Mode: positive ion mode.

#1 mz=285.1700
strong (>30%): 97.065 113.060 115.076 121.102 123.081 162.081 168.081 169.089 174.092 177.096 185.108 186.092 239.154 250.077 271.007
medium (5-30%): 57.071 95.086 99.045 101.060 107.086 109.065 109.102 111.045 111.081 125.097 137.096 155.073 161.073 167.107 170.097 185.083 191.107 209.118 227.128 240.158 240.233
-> Tentative composition C15H25O5+. RT = 859 s

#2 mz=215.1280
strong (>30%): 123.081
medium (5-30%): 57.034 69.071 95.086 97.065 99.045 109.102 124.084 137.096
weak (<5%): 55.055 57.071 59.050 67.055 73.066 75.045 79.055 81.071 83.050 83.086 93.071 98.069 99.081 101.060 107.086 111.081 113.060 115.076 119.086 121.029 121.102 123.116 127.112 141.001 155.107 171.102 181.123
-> Likely formula C11H18O4 ([M+H]+, ion C11H19O4+). (p = 0.90). RT = 861 s.
Peak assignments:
- 137.096: C9H13O+ loss of C2H6O3
- 123.081: C8H11O+ loss of C3H8O3
- 121.102: C9H13+ loss of C2H6O4
- 109.102: C8H13+ loss of C3H6O4
- 99.045: C5H7O2+ loss of C6H12O2
- 97.065: C6H9O+ loss of C5H10O3
- 95.086: C7H11+ loss of C4H8O4
- 69.071: C5H9+ loss of C6H10O4
- 57.034: C3H5O+ loss of C8H14O3

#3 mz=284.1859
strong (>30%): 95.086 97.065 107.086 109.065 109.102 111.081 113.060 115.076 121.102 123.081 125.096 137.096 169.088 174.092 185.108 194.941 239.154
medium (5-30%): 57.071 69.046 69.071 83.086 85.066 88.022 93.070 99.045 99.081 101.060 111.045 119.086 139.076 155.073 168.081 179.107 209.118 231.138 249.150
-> Ion formula C15H26NO4+; adduct and structure open. (p = 1.00). RT = 862 s.
Peak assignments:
- 249.150: C15H21O3+ loss of H2O + NH3
- 231.138: C15H19O2+ loss of 2 H2O + NH3
- 209.118: C12H17O3+ loss of C3H9NO
- 179.107: C11H15O2+ loss of C4H11NO2
- 169.088: C9H13O3+ loss of C6H13NO
- 168.081: C12H10N+ loss of C3H16O4
- 139.076: C8H11O2+ loss of C7H15NO2
- 137.096: C9H13O+ loss of C6H13NO3
- 125.096: C8H13O+ loss of C7H13NO3
- 123.081: C8H11O+ loss of C7H15NO3
- 121.102: C9H13+ loss of C6H13NO4
- 119.086: C9H11+ loss of C6H15NO4
- 115.076: C6H11O2+ loss of C9H15NO2
- 113.060: C6H9O2+ loss of C9H17NO2
- 111.081: C7H11O+ loss of C8H15NO3
- 111.045: C6H7O2+ loss of C9H19NO2
- 109.102: C8H13+ loss of C7H13NO4
- 109.065: C7H9O+ loss of C8H17NO3
- 107.086: C8H11+ loss of C7H15NO4
- 101.060: C5H9O2+ loss of C10H17NO2
- 99.081: C6H11O+ loss of C9H15NO3
- 99.045: C5H7O2+ loss of C10H19NO2
- 97.065: C6H9O+ loss of C9H17NO3
- 95.086: C7H11+ loss of C8H15NO4
- 93.070: C7H9+ loss of C8H17NO4
- 85.066: C5H9O+ loss of C10H17NO3
- 83.086: C6H11+
- 69.071: C5H9+
- 57.071: C4H9+

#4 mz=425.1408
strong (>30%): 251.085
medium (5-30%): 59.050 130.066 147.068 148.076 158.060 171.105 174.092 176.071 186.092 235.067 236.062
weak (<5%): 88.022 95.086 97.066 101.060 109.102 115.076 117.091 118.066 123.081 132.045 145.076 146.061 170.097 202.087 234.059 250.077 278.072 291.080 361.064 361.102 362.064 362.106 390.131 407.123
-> Low-mass fragments fit 130.066 C9H8N+, 59.050 C3H7O+. RT = 860 s

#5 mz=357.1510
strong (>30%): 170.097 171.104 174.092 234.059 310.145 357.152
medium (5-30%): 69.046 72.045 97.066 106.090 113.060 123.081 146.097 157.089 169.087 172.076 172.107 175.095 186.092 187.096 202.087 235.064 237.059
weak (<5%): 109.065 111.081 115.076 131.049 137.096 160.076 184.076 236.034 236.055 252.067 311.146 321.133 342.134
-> Low-mass fragments fit 146.097 C10H12N+, 123.081 C8H11O+, 115.076 C6H11O2+, 111.081 C7H11O+, 109.065 C7H9O+, 97.066 C6H9O+, 72.045 C3H6NO+, 69.046 C3H5N2+. RT = 859 s

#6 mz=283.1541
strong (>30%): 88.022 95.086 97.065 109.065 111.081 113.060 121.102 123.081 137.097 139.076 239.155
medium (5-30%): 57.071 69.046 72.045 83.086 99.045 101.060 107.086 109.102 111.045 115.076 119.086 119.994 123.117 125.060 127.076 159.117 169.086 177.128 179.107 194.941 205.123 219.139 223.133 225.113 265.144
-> Likely formula C15H22O5 ([M+H]+, ion C15H23O5+). (p = 0.74). RT = 860 s.
Peak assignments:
- 265.144: C15H21O4+ loss of H2O
- 225.113: C12H17O4+ loss of C3H6O
- 223.133: C13H19O3+ loss of C2H4O2
- 219.139: C14H19O2+ loss of CH2O2 + H2O
- 205.123: C13H17O2+ loss of C2H6O3
- 179.107: C11H15O2+ loss of C4H8O3
- 177.128: C12H17O+ loss of C3H6O4
- 169.086: C9H13O3+ loss of C6H10O2
- 159.117: C12H15+ loss of C3H8O5
- 139.076: C8H11O2+ loss of C7H12O3
- 137.097: C9H13O+ loss of C6H10O4
- 127.076: C7H11O2+ loss of C8H12O3
- 125.060: C7H9O2+ loss of C8H14O3
- 123.117: C9H15+ loss of C6H8O5
- 123.081: C8H11O+ loss of C7H12O4
- 121.102: C9H13+ loss of C6H10O5
- 119.086: C9H11+ loss of C6H12O5
- 115.076: C6H11O2+ loss of C9H12O3
- 113.060: C6H9O2+ loss of C9H14O3
- 111.081: C7H11O+ loss of C8H12O4
- 111.045: C6H7O2+ loss of C9H16O3
- 109.102: C8H13+ loss of C7H10O5
- 109.065: C7H9O+ loss of C8H14O4
- 107.086: C8H11+ loss of C7H12O5
- 101.060: C5H9O2+ loss of C10H14O3
- 99.045: C5H7O2+ loss of C10H16O3
- 97.065: C6H9O+ loss of C9H14O4
- 95.086: C7H11+ loss of C8H12O5
- 83.086: C6H11+
- 57.071: C4H9+

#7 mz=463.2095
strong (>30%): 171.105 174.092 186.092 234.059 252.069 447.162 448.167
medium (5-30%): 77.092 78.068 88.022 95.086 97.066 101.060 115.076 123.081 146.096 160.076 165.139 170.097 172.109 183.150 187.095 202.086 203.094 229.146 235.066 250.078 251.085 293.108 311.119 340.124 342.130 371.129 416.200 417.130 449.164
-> Low-mass fragments fit 165.139 C10H17N2+, 146.096 C10H12N+, 123.081 C8H11O+, 115.076 C6H11O2+, 101.060 C5H9O2+, 97.066 C6H9O+, 95.086 C7H11+. RT = 862 s

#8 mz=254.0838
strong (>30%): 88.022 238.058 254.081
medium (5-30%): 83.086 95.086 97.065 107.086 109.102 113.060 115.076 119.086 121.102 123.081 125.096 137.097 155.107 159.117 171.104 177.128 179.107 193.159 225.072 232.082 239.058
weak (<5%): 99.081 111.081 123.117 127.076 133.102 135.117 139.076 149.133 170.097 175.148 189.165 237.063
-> Low-mass fragments fit 159.117 C12H15+, 125.096 C8H13O+, 123.081 C8H11O+, 121.102 C9H13+, 119.086 C9H11+, 115.076 C6H11O2+, 113.060 C6H9O2+, 109.102 C8H13+, 107.086 C8H11+, 97.065 C6H9O+, 95.086 C7H11+, 83.086 C6H11+. RT = 860 s

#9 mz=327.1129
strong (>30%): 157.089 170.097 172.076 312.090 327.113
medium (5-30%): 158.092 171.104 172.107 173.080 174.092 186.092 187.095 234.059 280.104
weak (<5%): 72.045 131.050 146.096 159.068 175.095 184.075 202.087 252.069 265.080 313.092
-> Candidate ion formulas, none certain: C21H15N2O2+ 0.52. If right, neutral C21H14N2O2, [M+H]+. RT = 861 s

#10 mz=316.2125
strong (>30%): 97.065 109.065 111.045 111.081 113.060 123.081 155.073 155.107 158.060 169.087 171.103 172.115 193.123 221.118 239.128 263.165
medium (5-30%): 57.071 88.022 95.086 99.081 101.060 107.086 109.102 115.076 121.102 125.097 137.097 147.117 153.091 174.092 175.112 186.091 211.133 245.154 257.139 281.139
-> Tentative composition C16H30NO5+. (p = 0.82). RT = 862 s.
Peak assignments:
- 263.165: C16H23O3+ loss of 2 H2O + NH3
- 257.139: C13H21O5+ loss of C3H9N
- 245.154: C16H21O2+ loss of H9NO3
- 239.128: C13H19O4+ loss of C3H11NO
- 221.118: C13H17O3+ loss of C3H13NO2
- 211.133: C12H19O3+ loss of C4H11NO2
- 169.087: C9H13O3+ loss of C7H17NO2
- 158.060: C10H8NO+ loss of C6H22O4
- 155.107: C9H15O2+ loss of C7H15NO3
- 155.073: C11H9N+•
- 153.091: C9H13O2+ loss of C7H17NO3
- 147.117: C11H15+ loss of C5H15NO5
- 137.097: C9H13O+ loss of C7H17NO4
- 125.097: C8H13O+ loss of C8H17NO4
- 123.081: C8H11O+ loss of C8H19NO4
- 121.102: C9H13+ loss of C7H17NO5
- 115.076: C6H11O2+
- 113.060: C6H9O2+
- 111.081: C7H11O+
- 111.045: C6H7O2+
- 109.102: C8H13+
- 109.065: C7H9O+
- 107.086: C8H11+
- 101.060: C5H9O2+
- 99.081: C6H11O+
- 97.065: C6H9O+
- 95.086: C7H11+
- 57.071: C4H9+

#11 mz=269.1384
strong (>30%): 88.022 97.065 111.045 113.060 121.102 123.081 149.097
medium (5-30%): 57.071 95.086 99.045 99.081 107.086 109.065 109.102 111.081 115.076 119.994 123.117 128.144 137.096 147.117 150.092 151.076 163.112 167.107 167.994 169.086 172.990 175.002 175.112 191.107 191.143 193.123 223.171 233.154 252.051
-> Tentative composition C14H21O5+. (p = 0.58). RT = 860 s.
Peak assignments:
- 193.123: C12H17O2+ loss of C2H4O3
- 191.143: C13H19O+ loss of CH2O4
- 191.107: C12H15O2+ loss of C2H6O3
- 175.112: C12H15O+ loss of C2H6O4
- 169.086: C9H13O3+ loss of C5H8O2
- 167.107: C10H15O2+ loss of C4H6O3
- 163.112: C11H15O+ loss of C3H6O4
- 151.076: C9H11O2+ loss of C5H10O3
- 149.097: C10H13O+ loss of C4H8O4
- 147.117: C11H15+ loss of C3H6O5
- 137.096: C9H13O+ loss of C5H8O4
- 123.117: C9H15+ loss of C5H6O5
- 123.081: C8H11O+ loss of C6H10O4
- 121.102: C9H13+ loss of C5H8O5
- 115.076: C6H11O2+ loss of C8H10O3
- 113.060: C6H9O2+ loss of C8H12O3
- 111.081: C7H11O+ loss of C7H10O4
- 111.045: C6H7O2+ loss of C8H14O3
- 109.102: C8H13+ loss of C6H8O5
- 109.065: C7H9O+ loss of C7H12O4
- 107.086: C8H11+ loss of C6H10O5
- 99.081: C6H11O+ loss of C8H10O4
- 99.045: C5H7O2+ loss of C9H14O3
- 97.065: C6H9O+ loss of C8H12O4
- 95.086: C7H11+ loss of C7H10O5
- 57.071: C4H9+

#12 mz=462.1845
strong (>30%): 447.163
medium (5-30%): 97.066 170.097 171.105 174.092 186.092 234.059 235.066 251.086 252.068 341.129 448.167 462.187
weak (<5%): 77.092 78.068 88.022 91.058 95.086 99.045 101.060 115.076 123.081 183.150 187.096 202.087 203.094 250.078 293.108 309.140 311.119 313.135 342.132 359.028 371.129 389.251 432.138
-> Low-mass fragments fit 97.066 C6H9O+. RT = 860 s

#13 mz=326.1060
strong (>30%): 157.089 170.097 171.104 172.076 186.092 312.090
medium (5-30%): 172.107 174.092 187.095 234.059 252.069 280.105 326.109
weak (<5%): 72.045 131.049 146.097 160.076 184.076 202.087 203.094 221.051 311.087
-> Likely formula C15H19NO5S ([M+H]+, ion C15H20NO5S+). (p = 0.78). RT = 861 s.
Chance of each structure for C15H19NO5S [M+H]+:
- CN(C)c1cccc2c(S(=O)(=O)OCC(O)CO)cccc12 (in silico): 0.13
- other: 0.87
Peak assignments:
- 326.109: C15H20NO5S+ precursor
- 234.059: C12H12NO2S+ loss of C3H8O3
- 186.092: C12H12NO+ loss of C3H8O4S
- 172.076: C11H10NO+ loss of C4H10O4S
- 157.089: C11H11N+•

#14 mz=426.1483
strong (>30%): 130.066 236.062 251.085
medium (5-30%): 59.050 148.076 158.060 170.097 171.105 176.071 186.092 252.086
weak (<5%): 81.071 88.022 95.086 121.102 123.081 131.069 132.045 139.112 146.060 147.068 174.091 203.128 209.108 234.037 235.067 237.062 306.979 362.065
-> Likely formula C22H23N3O4S ([M+H]+, ion C22H24N3O4S+). (p = 0.83). RT = 861 s.
Peak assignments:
- 251.085: C12H15N2O2S+ loss of C10H9NO2
- 236.062: C11H12N2O2S+•
- 186.092: C12H12NO+
- 176.071: C10H10NO2+
- 158.060: C10H8NO+
- 148.076: C9H10NO+
- 130.066: C9H8N+
- 59.050: C3H7O+

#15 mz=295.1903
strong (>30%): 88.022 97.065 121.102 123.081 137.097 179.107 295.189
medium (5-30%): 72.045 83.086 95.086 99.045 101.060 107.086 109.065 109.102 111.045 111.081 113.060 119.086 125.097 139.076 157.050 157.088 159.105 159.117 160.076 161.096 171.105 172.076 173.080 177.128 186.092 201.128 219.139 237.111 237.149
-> Low-mass fragments fit 159.117 C12H15+, 137.097 C9H13O+, 125.097 C8H13O+, 123.081 C8H11O+, 121.102 C9H13+, 119.086 C9H11+, 113.060 C6H9O2+, 111.081 C7H11O+, 111.045 C6H7O2+, 109.102 C8H13+, 109.065 C7H9O+, 107.086 C8H11+, 101.060 C5H9O2+, 99.045 C5H7O2+, 97.065 C6H9O+, 95.086 C7H11+, 83.086 C6H11+, 72.045 C3H6NO+. RT = 860 s

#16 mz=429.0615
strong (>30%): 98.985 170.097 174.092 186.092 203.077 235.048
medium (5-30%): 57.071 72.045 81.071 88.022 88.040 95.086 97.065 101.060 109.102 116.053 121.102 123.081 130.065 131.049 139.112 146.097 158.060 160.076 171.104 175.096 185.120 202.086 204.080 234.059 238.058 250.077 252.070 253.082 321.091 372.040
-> Low-mass fragments fit 146.097 C10H12N+, 130.065 C9H8N+, 123.081 C8H11O+, 121.102 C9H13+, 109.102 C8H13+, 101.060 C5H9O2+, 97.065 C6H9O+, 95.086 C7H11+, 88.040 C3H6NO2+, 81.071 C6H9+, 72.045 C3H6NO+, 57.071 C4H9+. RT = 862 s

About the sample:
Source given for the study: environmental samples
Sample: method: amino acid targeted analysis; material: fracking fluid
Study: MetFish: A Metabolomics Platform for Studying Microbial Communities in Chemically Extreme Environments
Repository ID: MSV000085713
